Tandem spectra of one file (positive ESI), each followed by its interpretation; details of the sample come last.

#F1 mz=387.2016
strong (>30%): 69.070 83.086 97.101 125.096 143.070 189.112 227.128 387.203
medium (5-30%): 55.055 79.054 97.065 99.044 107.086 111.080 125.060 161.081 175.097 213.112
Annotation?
C19H31O8+; most likely C19H30O8 as [M+H]+. No structure assigned. (p = 0.79). Elutes at 2.7 min.
Fragment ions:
387.203 C19H31O8+ (precursor)
227.128 C12H19O4+
213.112 C11H17O4+
189.112 C9H17O4+
175.097 C8H15O4+
161.081 C7H13O4+
143.070 C7H11O3+
125.096 C8H13O+
125.060 C7H9O2+
111.080 C7H11O+
107.086 C8H11+
99.044 C5H7O2+
97.101 C7H13+
97.065 C6H9O+
83.086 C6H11+
79.054 C6H7+
69.070 C5H9+
55.055 C4H7+

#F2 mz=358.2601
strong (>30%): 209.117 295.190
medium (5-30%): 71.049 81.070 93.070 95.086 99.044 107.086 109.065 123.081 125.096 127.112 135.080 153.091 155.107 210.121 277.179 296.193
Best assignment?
Ion formula probably C19H36NO5+. (p = 0.64). Elutes at 2.7 min.
Fragment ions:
295.190 C17H27O4+ (loss of C2H9NO)
277.179 C17H25O3+ (loss of C2H11NO2)
155.107 C9H15O2+
153.091 C9H13O2+
135.080 C9H11O+
127.112 C8H15O+
125.096 C8H13O+
109.065 C7H9O+
107.086 C8H11+
99.044 C5H7O2+
95.086 C7H11+
93.070 C7H9+
81.070 C6H9+
71.049 C4H7O+

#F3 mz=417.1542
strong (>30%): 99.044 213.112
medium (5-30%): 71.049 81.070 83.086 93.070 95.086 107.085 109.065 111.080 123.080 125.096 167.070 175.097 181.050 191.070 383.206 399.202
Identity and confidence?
C22H25O8+; most likely C22H26O9 as [M+H-H2O]+. No structure assigned. This scan alone may not settle the call. (p = 0.76). Elutes at 2.7 min.
Ranked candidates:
0.35 Ciwujiatone, COc1cc(C(=O)C2COC(c3cc(OC)c(O)c(OC)c3)C2CO)cc(OC)c1O as [M+H-H2O]+
0.05 COc1cc(C2OCC3C(c4cc(OC)c(O)c(OC)c4)OCC23)cc(C=O)c1O as [M+H]+
0.60 something else
Fragment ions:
213.112 C11H17O4+
191.070 C11H11O3+
181.050 C9H9O4+
175.097 C8H15O4+
167.070 C9H11O3+
125.096 C8H13O+
111.080 C7H11O+
109.065 C7H9O+
107.085 C8H11+
99.044 C5H7O2+
95.086 C7H11+
93.070 C7H9+
83.086 C6H11+
81.070 C6H9+
71.049 C4H7O+

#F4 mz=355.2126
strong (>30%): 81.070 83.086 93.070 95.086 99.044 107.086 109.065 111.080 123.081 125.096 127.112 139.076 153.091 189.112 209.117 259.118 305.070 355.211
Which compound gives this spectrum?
Ion formula probably C19H31O6+. (p = 0.81). Elutes at 2.8 min.
Fragment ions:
355.211 C19H31O6+ (precursor)
259.118 C12H19O6+ (loss of C7H12)
209.117 C12H17O3+
189.112 C9H17O4+
153.091 C9H13O2+
139.076 C8H11O2+
127.112 C8H15O+
125.096 C8H13O+
111.080 C7H11O+
109.065 C7H9O+
107.086 C8H11+
99.044 C5H7O2+
95.086 C7H11+
93.070 C7H9+
83.086 C6H11+
81.070 C6H9+

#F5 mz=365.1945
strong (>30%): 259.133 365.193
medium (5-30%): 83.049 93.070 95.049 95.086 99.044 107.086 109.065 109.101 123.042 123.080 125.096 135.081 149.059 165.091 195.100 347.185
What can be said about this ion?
Losses from the precursor: H2O to 347.185. Low-mass fragments fit 135.081 C9H11O+, 109.101 C8H13+, 107.086 C8H11+, 95.086 C7H11+, 93.070 C7H9+, 83.049 C5H7O+. Ranked ion formulas (unconfirmed): C18H30NaO6+, score 0.24. Elutes at 2.7 min.

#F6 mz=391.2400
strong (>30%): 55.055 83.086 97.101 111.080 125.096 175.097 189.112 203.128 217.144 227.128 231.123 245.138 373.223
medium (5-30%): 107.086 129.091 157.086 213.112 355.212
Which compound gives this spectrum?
Low-mass fragments fit 157.086 C8H13O3+, 107.086 C8H11+, 97.101 C7H13+, 83.086 C6H11+, 55.055 C4H7+. Elutes at 2.7 min.

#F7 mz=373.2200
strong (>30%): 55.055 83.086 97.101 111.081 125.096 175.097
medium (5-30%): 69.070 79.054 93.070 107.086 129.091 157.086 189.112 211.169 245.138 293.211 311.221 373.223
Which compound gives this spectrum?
C19H33O7+; most likely C19H32O7 as [M+H]+. No structure assigned. (p = 0.71). Elutes at 2.8 min.
Fragment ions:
373.223 C19H33O7+ (precursor)
311.221 C18H31O4+ (loss of CH2O3)
293.211 C18H29O3+ (loss of CH4O4)
245.138 C12H21O5+
211.169 C13H23O2+
189.112 C9H17O4+
175.097 C8H15O4+
157.086 C8H13O3+
129.091 C7H13O2+
125.096 C8H13O+
111.081 C7H11O+
107.086 C8H11+
97.101 C7H13+
93.070 C7H9+
83.086 C6H11+
79.054 C6H7+
69.070 C5H9+
55.055 C4H7+

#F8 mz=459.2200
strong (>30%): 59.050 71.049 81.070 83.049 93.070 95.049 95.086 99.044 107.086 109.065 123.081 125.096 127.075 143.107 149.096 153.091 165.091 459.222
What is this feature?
Ion formula probably C20H36NaO10+. This ion alone may not settle the call. (p = 0.58). Elutes at 2.8 min.
Fragment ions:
459.222 C20H36NaO10+ (precursor)
165.091 C10H13O2+
153.091 C9H13O2+
149.096 C10H13O+
143.107 C8H15O2+
127.075 C7H11O2+
125.096 C8H13O+
109.065 C7H9O+
107.086 C8H11+
99.044 C5H7O2+
95.086 C7H11+
95.049 C6H7O+
93.070 C7H9+
83.049 C5H7O+
81.070 C6H9+
71.049 C4H7O+
59.050 C3H7O+

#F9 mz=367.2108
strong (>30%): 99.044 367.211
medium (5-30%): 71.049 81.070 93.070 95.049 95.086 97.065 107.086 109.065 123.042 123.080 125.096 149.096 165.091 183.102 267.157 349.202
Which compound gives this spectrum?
Ion formula probably C20H31O6+. (p = 0.67). Elutes at 2.7 min.
Fragment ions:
367.211 C20H31O6+ (precursor)
349.202 C20H29O5+ (loss of H2O)
183.102 C10H15O3+
165.091 C10H13O2+
149.096 C10H13O+
125.096 C8H13O+
109.065 C7H9O+
107.086 C8H11+
99.044 C5H7O2+
97.065 C6H9O+
95.086 C7H11+
95.049 C6H7O+
93.070 C7H9+
81.070 C6H9+
71.049 C4H7O+

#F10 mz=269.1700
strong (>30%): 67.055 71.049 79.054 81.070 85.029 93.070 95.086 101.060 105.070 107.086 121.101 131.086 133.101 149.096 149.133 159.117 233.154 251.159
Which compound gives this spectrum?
Losses from the precursor: H2O to 251.159. Low-mass fragments fit 149.133 C11H17+, 149.096 C10H13O+, 133.101 C10H13+, 121.101 C9H13+, 107.086 C8H11+, 105.070 C8H9+, 95.086 C7H11+, 93.070 C7H9+, 81.070 C6H9+, 79.054 C6H7+, 71.049 C4H7O+, 67.055 C5H7+. Ranked ion formulas (unconfirmed): C10H25N2O6+, score 0.20. Elutes at 2.7 min.

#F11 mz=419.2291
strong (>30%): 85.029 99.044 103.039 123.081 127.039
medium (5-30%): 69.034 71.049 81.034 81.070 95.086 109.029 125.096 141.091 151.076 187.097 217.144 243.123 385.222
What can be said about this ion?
Ion formula probably C20H35O9+. Elutes at 2.8 min.
Fragment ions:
243.123 C12H19O5+
217.144 C11H21O4+
187.097 C9H15O4+
151.076 C9H11O2+
141.091 C8H13O2+
127.039 C6H7O3+
125.096 C8H13O+
109.029 C6H5O2+
103.039 C4H7O3+
99.044 C5H7O2+
95.086 C7H11+
85.029 C4H5O2+
81.070 C6H9+
81.034 C5H5O+
71.049 C4H7O+
69.034 C4H5O+

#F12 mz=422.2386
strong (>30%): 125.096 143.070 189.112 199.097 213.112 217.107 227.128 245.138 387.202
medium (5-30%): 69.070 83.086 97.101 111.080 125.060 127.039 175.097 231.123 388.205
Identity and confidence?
Ion formula probably C19H36NO9+. Elutes at 2.7 min.
Fragment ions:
387.202 C19H31O8+ (loss of H2O + NH3)
245.138 C12H21O5+
231.123 C11H19O5+
227.128 C12H19O4+
217.107 C10H17O5+
213.112 C11H17O4+
199.097 C10H15O4+
189.112 C9H17O4+
175.097 C8H15O4+
143.070 C7H11O3+
127.039 C6H7O3+
125.096 C8H13O+
125.060 C7H9O2+
111.080 C7H11O+
97.101 C7H13+
83.086 C6H11+
69.070 C5H9+

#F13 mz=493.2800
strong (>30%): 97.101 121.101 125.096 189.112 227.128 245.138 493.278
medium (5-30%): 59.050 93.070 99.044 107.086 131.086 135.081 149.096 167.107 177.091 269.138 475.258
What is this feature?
Ranked ion formulas (unconfirmed): C27H41O8+, score 0.73. Under C27H41O8+: peaks explained: 269.138 C14H21O5+, 245.138 C12H21O5+, 227.128 C12H19O4+, 189.112 C9H17O4+, 177.091 C11H13O2+, 167.107 C10H15O2+, 149.096 C10H13O+, 135.081 C9H11O+, 131.086 C10H11+, 125.096 C8H13O+, 121.101 C9H13+, 107.086 C8H11+, 99.044 C5H7O2+, 97.101 C7H13+, 93.070 C7H9+, 59.050 C3H7O+. Elutes at 2.7 min.

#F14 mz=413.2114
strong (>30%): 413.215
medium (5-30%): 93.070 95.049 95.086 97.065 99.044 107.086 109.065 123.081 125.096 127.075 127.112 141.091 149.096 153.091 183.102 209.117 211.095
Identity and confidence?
Ranked ion formulas (unconfirmed): C28H29O3+, score 0.75. Under C28H29O3+: assigned ions: 209.117 C12H17O3+, 183.102 C10H15O3+, 153.091 C9H13O2+, 149.096 C10H13O+, 141.091 C8H13O2+, 127.112 C8H15O+, 127.075 C7H11O2+, 125.096 C8H13O+, 109.065 C7H9O+, 107.086 C8H11+, 99.044 C5H7O2+, 97.065 C6H9O+, 95.086 C7H11+, 95.049 C6H7O+, 93.070 C7H9+. Elutes at 2.7 min.

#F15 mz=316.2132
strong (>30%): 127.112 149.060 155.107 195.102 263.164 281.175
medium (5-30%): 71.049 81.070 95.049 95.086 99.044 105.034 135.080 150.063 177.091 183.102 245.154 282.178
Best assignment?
C16H30NO5+; most likely C16H26O5 as [M+NH4]+. No structure assigned. (p = 0.77). Elutes at 2.7 min.
Fragment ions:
281.175 C16H25O4+ (loss of H2O + NH3)
263.164 C16H23O3+ (loss of 2 H2O + NH3)
245.154 C16H21O2+ (loss of H9NO3)
183.102 C10H15O3+
155.107 C9H15O2+
149.060 C9H9O2+
135.080 C9H11O+
127.112 C8H15O+
105.034 C7H5O+
99.044 C5H7O2+
95.086 C7H11+
95.049 C6H7O+
81.070 C6H9+
71.049 C4H7O+

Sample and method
Organism: Homo sapiens
MS platform: Q Exactive
Method: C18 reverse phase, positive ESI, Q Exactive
Time: day 4
Material: oral cavity swab
Extract: ethanol-water (9:1)
